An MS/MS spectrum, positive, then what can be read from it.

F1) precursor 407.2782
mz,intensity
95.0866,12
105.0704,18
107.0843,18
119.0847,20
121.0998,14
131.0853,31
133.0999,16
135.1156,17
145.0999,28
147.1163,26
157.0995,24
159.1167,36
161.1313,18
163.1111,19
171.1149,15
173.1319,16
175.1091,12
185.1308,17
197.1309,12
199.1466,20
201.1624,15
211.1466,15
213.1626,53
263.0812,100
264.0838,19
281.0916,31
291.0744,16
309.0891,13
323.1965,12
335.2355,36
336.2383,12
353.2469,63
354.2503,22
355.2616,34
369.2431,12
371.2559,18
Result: C24H39O5+; most likely C24H38O5 as [M+H]+. No structure assigned. Confidence 0.86. Retention time: 5.2 min.
Peak formulas, by exact mass: 95.0866 C7H11+; 105.0704 C8H9+; 107.0843 C8H11+; 119.0847 C9H11+; 121.0998 C9H13+; 131.0853 C10H11+; 133.0999 C10H13+; 135.1156 C10H15+; 145.0999 C11H13+; 147.1163 C11H15+; 157.0995 C12H13+; 159.1167 C12H15+; 161.1313 C12H17+; 163.1111 C11H15O+; 171.1149 C13H15+; 173.1319 C13H17+; 185.1308 C14H17+; 197.1309 C15H17+; 199.1466 C15H19+; 201.1624 C15H21+; 211.1466 C16H19+; 213.1626 C16H21+; 323.1965 C22H27O2+ (loss of C2H12O3); 335.2355 C24H31O+ (loss of H8O4); 353.2469 C24H33O2+ (loss of 3 H2O); 371.2559 C24H35O3+ (loss of 2 H2O)

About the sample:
Species: Mus musculus
MS platform: maXis
Preparation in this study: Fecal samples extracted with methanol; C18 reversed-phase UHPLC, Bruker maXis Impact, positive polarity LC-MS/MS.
Material: feces
Method: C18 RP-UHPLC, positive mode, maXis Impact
Extract: methanol
Dataset: SEED Mouse Fecal
